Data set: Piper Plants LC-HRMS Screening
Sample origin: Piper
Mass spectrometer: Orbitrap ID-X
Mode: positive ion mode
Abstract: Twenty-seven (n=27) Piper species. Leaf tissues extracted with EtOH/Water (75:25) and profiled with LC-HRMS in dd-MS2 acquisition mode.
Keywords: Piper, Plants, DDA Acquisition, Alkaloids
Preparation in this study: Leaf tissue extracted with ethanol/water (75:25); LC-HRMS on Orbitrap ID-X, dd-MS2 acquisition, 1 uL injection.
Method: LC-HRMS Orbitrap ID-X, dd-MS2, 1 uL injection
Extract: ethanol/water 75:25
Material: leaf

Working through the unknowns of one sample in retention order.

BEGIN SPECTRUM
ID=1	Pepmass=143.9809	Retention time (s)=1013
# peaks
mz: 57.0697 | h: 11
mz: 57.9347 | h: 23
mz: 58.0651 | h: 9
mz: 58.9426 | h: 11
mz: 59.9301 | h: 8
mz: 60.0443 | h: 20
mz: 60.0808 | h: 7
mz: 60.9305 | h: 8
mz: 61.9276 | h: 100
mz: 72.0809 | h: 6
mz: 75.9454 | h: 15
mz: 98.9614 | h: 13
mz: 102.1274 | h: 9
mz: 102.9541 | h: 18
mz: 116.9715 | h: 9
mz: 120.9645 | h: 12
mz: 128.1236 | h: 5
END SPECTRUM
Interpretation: Likely inorganic or metal-containing ion.

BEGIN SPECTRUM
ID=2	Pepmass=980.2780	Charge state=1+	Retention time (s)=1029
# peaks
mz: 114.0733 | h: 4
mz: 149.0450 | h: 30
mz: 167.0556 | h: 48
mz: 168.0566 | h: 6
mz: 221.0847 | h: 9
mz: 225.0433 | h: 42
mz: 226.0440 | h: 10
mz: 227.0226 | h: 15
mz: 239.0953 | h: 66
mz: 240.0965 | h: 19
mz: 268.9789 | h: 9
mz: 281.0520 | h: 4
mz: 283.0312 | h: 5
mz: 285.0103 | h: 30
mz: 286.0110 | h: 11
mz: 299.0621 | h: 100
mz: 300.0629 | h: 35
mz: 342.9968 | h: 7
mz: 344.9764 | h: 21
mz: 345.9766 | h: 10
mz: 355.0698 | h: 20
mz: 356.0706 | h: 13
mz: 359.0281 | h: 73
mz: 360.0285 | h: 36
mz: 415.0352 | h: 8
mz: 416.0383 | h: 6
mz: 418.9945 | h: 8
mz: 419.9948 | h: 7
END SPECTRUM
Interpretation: Likely siloxane background ion.

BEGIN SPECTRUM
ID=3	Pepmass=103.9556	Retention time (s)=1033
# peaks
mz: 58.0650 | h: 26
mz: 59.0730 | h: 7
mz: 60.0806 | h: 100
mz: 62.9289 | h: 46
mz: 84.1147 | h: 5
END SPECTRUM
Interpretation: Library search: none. No confident formula.

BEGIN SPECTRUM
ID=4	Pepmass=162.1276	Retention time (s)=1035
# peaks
mz: 73.0279 | h: 4
mz: 127.0191 | h: 4
mz: 146.0963 | h: 11 | ann: C10H12N+ (loss of CH4)
mz: 147.0875 | h: 7
mz: 147.1042 | h: 14 | ann: C10H13N+•
mz: 162.1277 | h: 100 | ann: C11H16N+ precursor
END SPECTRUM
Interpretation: Ion formula probably C11H16N+.
Structure candidates, most likely first: (4-ethenylphenyl)-trimethylazanium, C=Cc1ccc([N+](C)(C)C)cc1 as [M]+ 0.10; 1,1,3-trimethyl-2,3-dihydroindol-1-ium, CC1C[N+](C)(C)c2ccccc21 as [M]+ 0.05; (2-ethenylphenyl)-trimethylazanium, C=Cc1ccccc1[N+](C)(C)C as [M]+ 0.04; 2,5-dimethyl-5,6,7,8-tetrahydroquinoline, Cc1ccc2c(n1)CCCC2C as [M+H]+ 0.04; Cc1ccc2c(c1)CC[N+]2(C)C as [M]+ (in silico) 0.03; none of these 0.74

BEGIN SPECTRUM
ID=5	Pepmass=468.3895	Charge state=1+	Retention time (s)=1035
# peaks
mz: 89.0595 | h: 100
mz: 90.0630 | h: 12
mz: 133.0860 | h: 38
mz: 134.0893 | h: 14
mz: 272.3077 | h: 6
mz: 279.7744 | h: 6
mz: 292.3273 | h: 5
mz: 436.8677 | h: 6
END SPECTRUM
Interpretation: Ion formula probably C24H54NO7+. This spectrum alone may not be enough to confirm it.
Structure candidates for C24H50O7 [M+NH4]+, most likely first: Hexaethylene glycol monododecyl ether, CCCCCCCCCCCCOCCOCCOCCOCCOCCOCCO 0.09; CCCCCCCC(CCCC)OCCOCCOCCOCCOCCOCCO 0.03; none of these 0.88

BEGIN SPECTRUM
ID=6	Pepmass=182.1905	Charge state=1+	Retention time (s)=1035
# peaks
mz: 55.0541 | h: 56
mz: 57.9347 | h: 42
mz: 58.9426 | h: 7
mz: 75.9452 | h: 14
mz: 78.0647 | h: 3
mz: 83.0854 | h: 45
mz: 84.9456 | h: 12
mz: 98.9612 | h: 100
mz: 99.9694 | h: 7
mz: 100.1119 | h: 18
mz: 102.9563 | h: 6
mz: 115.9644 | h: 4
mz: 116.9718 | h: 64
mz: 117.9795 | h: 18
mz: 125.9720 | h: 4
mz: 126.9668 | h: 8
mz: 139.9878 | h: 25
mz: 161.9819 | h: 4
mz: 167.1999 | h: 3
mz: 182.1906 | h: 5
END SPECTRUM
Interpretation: Likely Dicyclohexylamine, C1CCC(NC2CCCCC2)CC1 (C12H23N, [M+H]+). Some main peaks are unassigned, so the spectrum may be mixed.

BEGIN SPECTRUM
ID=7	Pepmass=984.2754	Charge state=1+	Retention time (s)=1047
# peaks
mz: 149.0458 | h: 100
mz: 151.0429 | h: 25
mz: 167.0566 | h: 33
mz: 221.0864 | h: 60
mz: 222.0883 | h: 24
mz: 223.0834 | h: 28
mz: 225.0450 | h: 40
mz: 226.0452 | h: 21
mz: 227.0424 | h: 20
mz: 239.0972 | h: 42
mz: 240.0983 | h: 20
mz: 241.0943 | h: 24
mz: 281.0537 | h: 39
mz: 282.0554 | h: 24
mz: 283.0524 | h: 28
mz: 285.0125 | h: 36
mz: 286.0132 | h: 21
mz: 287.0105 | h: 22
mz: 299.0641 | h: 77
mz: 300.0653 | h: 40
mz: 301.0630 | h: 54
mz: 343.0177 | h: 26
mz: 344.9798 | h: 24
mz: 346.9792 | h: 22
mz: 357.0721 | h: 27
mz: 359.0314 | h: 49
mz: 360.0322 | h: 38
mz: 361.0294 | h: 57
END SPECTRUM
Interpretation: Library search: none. No confident formula. Low-mass fragments fit 167.0566 C6H7N4O2+, 149.0458 C6H5N4O+.

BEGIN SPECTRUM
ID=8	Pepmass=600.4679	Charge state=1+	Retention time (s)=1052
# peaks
mz: 87.0437 | h: 11 | ann: C4H7O2+
mz: 89.0594 | h: 100 | ann: C4H9O2+
mz: 126.9839 | h: 2
mz: 133.0858 | h: 50 | ann: C6H13O3+
mz: 177.1117 | h: 6 | ann: C8H17O4+
mz: 288.1505 | h: 3
END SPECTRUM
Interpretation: Likely Polidocanol, CCCCCCCCCCCCOCCOCCOCCOCCOCCOCCOCCOCCOCCO or a close isomer (C30H62O10, [M+NH4]+).
Structure candidates for C30H62O10 [M+NH4]+, most likely first: Polidocanol, CCCCCCCCCCCCOCCOCCOCCOCCOCCOCCOCCOCCOCCO 0.72; none of these 0.28

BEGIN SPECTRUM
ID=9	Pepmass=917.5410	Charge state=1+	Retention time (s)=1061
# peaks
mz: 463.2510 | h: 3
mz: 479.2082 | h: 6 | ann: C29H27N4O3+
mz: 480.2218 | h: 4
mz: 489.2312 | h: 3
mz: 490.2364 | h: 3
mz: 491.2438 | h: 6
mz: 507.2394 | h: 10 | ann: C31H31N4O3+
mz: 508.2459 | h: 7
mz: 517.2242 | h: 89
mz: 518.2271 | h: 32
mz: 524.2421 | h: 7 | ann: C33H34NO5+
mz: 533.2164 | h: 3
mz: 534.2263 | h: 5 | ann: C34H32NO5+
mz: 535.2345 | h: 41 | ann: C32H31N4O4+
mz: 535.3210 | h: 3
mz: 536.2382 | h: 6
mz: 537.2166 | h: 4
mz: 551.2294 | h: 47
mz: 552.2376 | h: 100 | ann: C34H34NO6+
mz: 561.2140 | h: 33
mz: 579.2249 | h: 49
mz: 580.2302 | h: 12
mz: 593.2401 | h: 12
mz: 595.2557 | h: 13
mz: 611.2510 | h: 13
mz: 620.2275 | h: 13 | ann: C37H34NO8+
mz: 621.2349 | h: 35
mz: 639.2463 | h: 15 | ann: C35H35N4O8+
END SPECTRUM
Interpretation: Likely formula C55H72N4O8 ([M+H]+, ion C55H73N4O8+).
Structure candidates for C55H72N4O8 [M+H]+, most likely first: C=CC1=C(C)C2=NC1=CC1=NC(=C(CC)C1=CO)C=C1N=C3C(=C1C)C(=O)OC(O)(C(=O)OC)C3=C1NC(=C2)C(C)C1CCC(=O)OCC=C(C)CCCC(C)CCCC(C)CCCC(C)C 0.45; none of these 0.55

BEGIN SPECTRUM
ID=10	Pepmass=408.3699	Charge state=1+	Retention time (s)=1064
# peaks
mz: 87.0437 | h: 3
mz: 89.0595 | h: 100
mz: 107.0701 | h: 6 | ann: C4H11O3+
mz: 109.1008 | h: 3
mz: 110.9304 | h: 2
mz: 128.1564 | h: 2
mz: 133.0860 | h: 31
mz: 151.0967 | h: 7 | ann: C6H15O4+
mz: 177.1124 | h: 4
mz: 195.1227 | h: 21 | ann: C8H19O5+
mz: 197.1908 | h: 4
mz: 294.8713 | h: 2
mz: 373.4364 | h: 3
END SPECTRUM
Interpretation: [M+NH4]+ of C22H46O5; a weak lead is 2-[2-[2-(2-tetradecoxyethoxy)ethoxy]ethoxy]ethanol, CCCCCCCCCCCCCCOCCOCCOCCOCCO or something close to it. Likely class: Organooxygen compounds.
Structure candidates for C22H46O5 [M+NH4]+, most likely first: 2-[2-[2-(2-tetradecoxyethoxy)ethoxy]ethoxy]ethanol, CCCCCCCCCCCCCCOCCOCCOCCOCCO 0.65; none of these 0.35

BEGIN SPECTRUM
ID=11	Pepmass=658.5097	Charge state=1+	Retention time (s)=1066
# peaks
mz: 87.0439 | h: 11 | ann: C4H7O2+
mz: 89.0595 | h: 100 | ann: C4H9O2+
mz: 131.0731 | h: 3
mz: 133.0860 | h: 51 | ann: C6H13O3+
mz: 177.1129 | h: 5
mz: 210.9524 | h: 3
mz: 409.4694 | h: 3
END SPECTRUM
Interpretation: Likely formula C33H68O11 ([M+NH4]+, ion C33H72NO11+).
Structure candidates for C33H68O11 [M+NH4]+, most likely first: C13-Alcohol-10-ethoxylate, CCCCCCCCCCCCCOCCOCCOCCOCCOCCOCCOCCOCCOCCOCCO 0.23; CCCCCCCCCCCC(C)OCCOCCOCCOCCOCCOCCOCCOCCOCCOCCO 0.20; CC(C)CCCCCCCCCCOCCOCCOCCOCCOCCOCCOCCOCCOCCOCCO 0.05; none of these 0.52

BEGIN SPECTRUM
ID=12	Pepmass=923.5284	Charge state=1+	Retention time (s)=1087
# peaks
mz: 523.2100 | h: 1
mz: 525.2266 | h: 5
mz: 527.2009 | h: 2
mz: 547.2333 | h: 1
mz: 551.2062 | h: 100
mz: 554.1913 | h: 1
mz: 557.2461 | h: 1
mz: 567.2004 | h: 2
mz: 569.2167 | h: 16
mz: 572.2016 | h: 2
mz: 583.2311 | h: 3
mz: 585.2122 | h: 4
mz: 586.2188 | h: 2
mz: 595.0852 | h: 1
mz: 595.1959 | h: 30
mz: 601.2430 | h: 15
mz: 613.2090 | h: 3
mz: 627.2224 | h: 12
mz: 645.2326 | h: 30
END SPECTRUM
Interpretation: Ion formula probably C55H72N4NaO7+.

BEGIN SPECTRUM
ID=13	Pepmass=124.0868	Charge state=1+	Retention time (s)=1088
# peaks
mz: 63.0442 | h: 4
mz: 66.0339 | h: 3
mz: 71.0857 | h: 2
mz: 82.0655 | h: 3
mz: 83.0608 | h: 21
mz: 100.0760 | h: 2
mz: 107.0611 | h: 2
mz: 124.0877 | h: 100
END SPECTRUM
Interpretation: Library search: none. Ranked ion formulas (unconfirmed): C6H10N3+ 0.90. Under C6H10N3+: fragments: 107.0611 C6H7N2+, 83.0608 C4H7N2+, 82.0655 C5H8N+, 66.0339 C4H4N+. Mass differences fit NH3 to 107.0611.

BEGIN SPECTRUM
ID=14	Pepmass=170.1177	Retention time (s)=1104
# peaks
mz: 54.0338 | h: 4 | ann: C3H4N+ (loss of C6H12O2)
mz: 55.0177 | h: 19 | ann: C3H3O+ (loss of C6H13NO)
mz: 55.0204 | h: 4
mz: 55.0541 | h: 65 | ann: C4H7+ (loss of C5H9NO2)
mz: 57.0333 | h: 17 | ann: C3H5O+ (loss of C6H11NO)
mz: 57.0697 | h: 6 | ann: C4H9+ (loss of C5H7NO2)
mz: 65.0385 | h: 8 | ann: C5H5+ (loss of C4H11NO2)
mz: 67.0540 | h: 28 | ann: C5H7+ (loss of C4H9NO2)
mz: 69.0445 | h: 100
mz: 69.0697 | h: 7 | ann: C5H9+ (loss of C4H7NO2)
mz: 70.0479 | h: 5
mz: 77.0385 | h: 3
mz: 79.0540 | h: 77 | ann: C6H7+ (loss of C3H9NO2)
mz: 81.0696 | h: 32 | ann: C6H9+ (loss of C3H7NO2)
mz: 83.0488 | h: 6 | ann: C5H7O+ (loss of C4H9NO)
mz: 83.0855 | h: 9 | ann: C6H11+ (loss of C3H5NO2)
mz: 84.0805 | h: 7 | ann: C5H10N+ (loss of C4H6O2)
mz: 91.0540 | h: 27 | ann: C7H7+ (loss of C2H9NO2)
mz: 92.0493 | h: 32 | ann: C6H6N+ (loss of C3H10O2)
mz: 93.0571 | h: 64 | ann: C6H7N+•
mz: 93.0697 | h: 37 | ann: C7H9+ (loss of C2H7NO2)
mz: 95.0489 | h: 11 | ann: C6H7O+ (loss of C3H9NO)
mz: 107.0853 | h: 16 | ann: C8H11+ (loss of CH5NO2)
mz: 109.0650 | h: 8 | ann: C7H9O+ (loss of C2H7NO)
mz: 110.0967 | h: 4
mz: 117.0695 | h: 7 | ann: C9H9+ (loss of 2 H2O + NH3)
mz: 125.0960 | h: 8 | ann: C8H13O+ (loss of CH3NO)
mz: 135.0798 | h: 5 | ann: C9H11O+ (loss of H2O + NH3)
END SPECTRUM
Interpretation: Ion formula C9H16NO2+; adduct and structure open.
Structure candidates for C9H15NO2 [M+H]+, most likely first: azecane-2,10-dione, O=C1CCCCCCCC(=O)N1 0.10; none of these 0.90

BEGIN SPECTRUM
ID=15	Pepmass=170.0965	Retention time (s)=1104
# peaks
mz: 55.0181 | h: 18
mz: 55.0545 | h: 67 | ann: C4H7+ (loss of C8H5N)
mz: 57.0338 | h: 22
mz: 57.0701 | h: 7
mz: 60.0447 | h: 4
mz: 65.0389 | h: 6 | ann: C5H5+ (loss of C7H7N)
mz: 67.0545 | h: 32 | ann: C5H7+ (loss of C7H5N)
mz: 69.0450 | h: 100
mz: 69.0699 | h: 7
mz: 70.0653 | h: 5 | ann: C4H8N+ (loss of C8H4)
mz: 79.0545 | h: 89 | ann: C6H7+ (loss of C6H5N)
mz: 81.0703 | h: 38 | ann: C6H9+ (loss of C6H3N)
mz: 83.0858 | h: 9
mz: 84.0812 | h: 6
mz: 91.0547 | h: 30 | ann: C7H7+ (loss of C5H5N)
mz: 92.0499 | h: 39 | ann: C6H6N+ (loss of C6H6)
mz: 93.0577 | h: 78 | ann: C6H7N+•
mz: 93.0704 | h: 49 | ann: C7H9+ (loss of C5H3N)
mz: 95.0494 | h: 9
mz: 96.0960 | h: 4
mz: 107.0860 | h: 12
mz: 110.0968 | h: 8
mz: 111.0807 | h: 6
mz: 124.1127 | h: 5
mz: 125.0975 | h: 5
mz: 135.0815 | h: 7
mz: 152.1087 | h: 5
mz: 170.0976 | h: 13 | ann: C12H12N+ precursor
END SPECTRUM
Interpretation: Ion formula probably C12H12N+.

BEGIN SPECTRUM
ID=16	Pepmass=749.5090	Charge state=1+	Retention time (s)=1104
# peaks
mz: 86.0963 | h: 5
mz: 95.0853 | h: 9 | ann: C7H11+
mz: 109.1011 | h: 10 | ann: C8H13+
mz: 115.1470 | h: 5 | ann: C8H19+
mz: 116.1552 | h: 4
mz: 148.9974 | h: 100 | ann: C2H7NaO4P+
mz: 152.8235 | h: 5
mz: 230.7928 | h: 7
mz: 601.5201 | h: 9 | ann: C39H69O4+ (loss of C2H6NaO4P)
mz: 623.5004 | h: 21
END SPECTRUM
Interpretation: Likely formula C41H75O8P ([M+Na]+, ion C41H75NaO8P+).
Structure candidates for C41H75O8P [M+Na]+, most likely first: CCCCCC=CCC=CCCCCCCCC(=O)OC(COC(=O)CCCCCCCC=CCCCCCCCC)COP(=O)(O)OCC 0.30; CCCCCC=CCC=CCC=CCCCCCCC(=O)OC(COC(=O)CCCCCCCCCCCCCCC)COP(=O)(O)OCC 0.08; none of these 0.62

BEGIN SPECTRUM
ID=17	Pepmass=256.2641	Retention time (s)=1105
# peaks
mz: 55.0544 | h: 11 | ann: C4H7+
mz: 57.0701 | h: 67 | ann: C4H9+ (loss of C12H25NO)
mz: 60.0446 | h: 16 | ann: C2H6NO+ (loss of C14H28)
mz: 69.0700 | h: 13 | ann: C5H9+ (loss of C11H25NO)
mz: 71.0494 | h: 7 | ann: C4H7O+ (loss of C12H27N)
mz: 71.0858 | h: 12 | ann: C5H11+ (loss of C11H23NO)
mz: 74.0604 | h: 29 | ann: C3H8NO+ (loss of C13H26)
mz: 81.0700 | h: 5 | ann: C6H9+ (loss of C10H25NO)
mz: 83.0856 | h: 7 | ann: C6H11+ (loss of C10H23NO)
mz: 88.0760 | h: 100 | ann: C4H10NO+ (loss of C12H24)
mz: 100.0762 | h: 5 | ann: C5H10NO+ (loss of C11H24)
mz: 102.0918 | h: 55 | ann: C5H12NO+ (loss of C11H22)
mz: 114.0921 | h: 4 | ann: C6H12NO+ (loss of C10H22)
mz: 116.1077 | h: 16 | ann: C6H14NO+ (loss of C10H20)
mz: 119.1191 | h: 4
mz: 233.7509 | h: 4
mz: 251.1652 | h: 5
mz: 256.2654 | h: 36 | ann: C16H34NO+ precursor
END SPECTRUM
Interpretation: Likely Palmitamide, CCCCCCCCCCCCCCCC(N)=O or a close isomer (C16H33NO, [M+H]+).
Structure candidates for C16H33NO [M+H]+, most likely first: Palmitamide, CCCCCCCCCCCCCCCC(N)=O 0.43; none of these 0.57

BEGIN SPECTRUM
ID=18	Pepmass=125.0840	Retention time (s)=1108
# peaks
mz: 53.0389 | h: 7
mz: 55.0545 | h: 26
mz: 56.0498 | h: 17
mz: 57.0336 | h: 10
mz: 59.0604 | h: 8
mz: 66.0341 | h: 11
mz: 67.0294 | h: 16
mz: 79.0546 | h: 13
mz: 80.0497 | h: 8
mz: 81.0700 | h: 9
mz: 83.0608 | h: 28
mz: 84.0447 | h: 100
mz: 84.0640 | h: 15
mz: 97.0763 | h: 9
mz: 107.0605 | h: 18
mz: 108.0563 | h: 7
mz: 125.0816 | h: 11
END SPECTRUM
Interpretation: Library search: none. No confident formula. Low-mass fragments fit 97.0763 C5H9N2+, 84.0447 C4H6NO+, 83.0608 C4H7N2+, 81.0700 C6H9+, 80.0497 C5H6N+, 79.0546 C6H7+, 67.0294 C3H3N2+, 66.0341 C4H4N+, 57.0336 C3H5O+, 56.0498 C3H6N+, 55.0545 C4H7+, 53.0389 C4H5+. Commonly read as 84.0447 (glutamate or glutamine fragment), though other structures fit.

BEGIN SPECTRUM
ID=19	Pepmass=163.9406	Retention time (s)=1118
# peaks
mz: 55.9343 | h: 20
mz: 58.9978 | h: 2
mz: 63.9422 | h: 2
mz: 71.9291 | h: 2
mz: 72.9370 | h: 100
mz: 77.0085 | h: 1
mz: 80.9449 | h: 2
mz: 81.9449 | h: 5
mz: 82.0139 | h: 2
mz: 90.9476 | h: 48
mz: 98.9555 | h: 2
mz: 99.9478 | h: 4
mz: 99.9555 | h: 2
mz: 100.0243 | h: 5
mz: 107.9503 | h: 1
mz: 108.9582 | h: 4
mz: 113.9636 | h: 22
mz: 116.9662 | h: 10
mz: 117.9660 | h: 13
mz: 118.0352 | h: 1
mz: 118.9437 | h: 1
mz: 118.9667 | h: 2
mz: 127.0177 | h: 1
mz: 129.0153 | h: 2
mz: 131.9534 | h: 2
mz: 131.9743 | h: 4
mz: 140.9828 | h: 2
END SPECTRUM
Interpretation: Likely inorganic or metal-containing ion.
